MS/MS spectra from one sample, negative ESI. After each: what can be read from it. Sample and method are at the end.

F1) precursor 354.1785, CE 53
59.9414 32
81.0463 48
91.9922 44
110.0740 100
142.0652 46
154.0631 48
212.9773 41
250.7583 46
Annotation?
Ion formula probably C15H24N5O5-. tR 14.9 min.

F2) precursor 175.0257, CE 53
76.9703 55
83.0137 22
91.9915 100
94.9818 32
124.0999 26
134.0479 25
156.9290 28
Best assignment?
Low-mass fragments fit 83.0137 C4H3O2-. No formula scored well. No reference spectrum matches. tR 15.2 min.

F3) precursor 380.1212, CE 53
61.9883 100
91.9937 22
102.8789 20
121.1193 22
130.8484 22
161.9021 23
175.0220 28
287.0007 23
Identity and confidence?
Formula candidates: C15H26NO6S2- 0.16. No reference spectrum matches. tR 15.3 min.

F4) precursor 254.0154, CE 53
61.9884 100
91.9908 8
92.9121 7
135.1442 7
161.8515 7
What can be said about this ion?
Formula candidates: C7H12NO5S2- 0.10. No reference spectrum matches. tR 15.5 min.

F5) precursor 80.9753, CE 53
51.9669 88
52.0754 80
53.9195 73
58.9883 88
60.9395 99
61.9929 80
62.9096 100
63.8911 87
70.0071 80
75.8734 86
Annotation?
Likely inorganic or metal-containing ion. (p = 0.65). tR 19.4 min.

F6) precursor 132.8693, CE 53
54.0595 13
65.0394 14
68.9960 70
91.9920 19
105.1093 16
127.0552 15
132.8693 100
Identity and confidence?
No formula scored well. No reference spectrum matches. tR 23.6 min.

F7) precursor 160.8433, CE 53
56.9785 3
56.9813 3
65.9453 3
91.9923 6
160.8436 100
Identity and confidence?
Likely inorganic or metal-containing ion. (p = 0.65). tR 24.4 min.

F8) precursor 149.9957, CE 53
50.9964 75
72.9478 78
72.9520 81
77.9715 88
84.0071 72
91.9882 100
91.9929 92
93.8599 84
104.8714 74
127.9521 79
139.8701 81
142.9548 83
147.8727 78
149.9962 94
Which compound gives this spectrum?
Likely inorganic or metal-containing ion. (p = 0.65). tR 24.4 min.

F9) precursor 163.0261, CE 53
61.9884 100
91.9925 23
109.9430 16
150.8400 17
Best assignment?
Ion formula probably C6H3N4O2-. The spectrum may be mixed. tR 24.8 min.

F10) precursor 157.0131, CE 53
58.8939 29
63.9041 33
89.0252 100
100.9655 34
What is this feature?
Likely inorganic or metal-containing ion. (p = 0.65). tR 25.2 min.

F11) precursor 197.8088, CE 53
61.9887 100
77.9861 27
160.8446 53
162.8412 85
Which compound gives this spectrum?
Likely inorganic or metal-containing ion. (p = 0.65). tR 29.1 min.

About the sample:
Organism or sample type: Mus musculus
MS platform: Thermo Q Exactive Orbitrap
Study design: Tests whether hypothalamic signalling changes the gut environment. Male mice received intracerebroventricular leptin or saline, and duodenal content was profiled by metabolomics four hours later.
Material: duodenum intestinal content
Treatment: vehicle (saline)
Time: 4 h after injection
Sample: chromatography: HILIC; Merck SeQuant ZIC-HILIC (150 x 2.1 mm, 5 µm); sample source: Intestinal content
Project: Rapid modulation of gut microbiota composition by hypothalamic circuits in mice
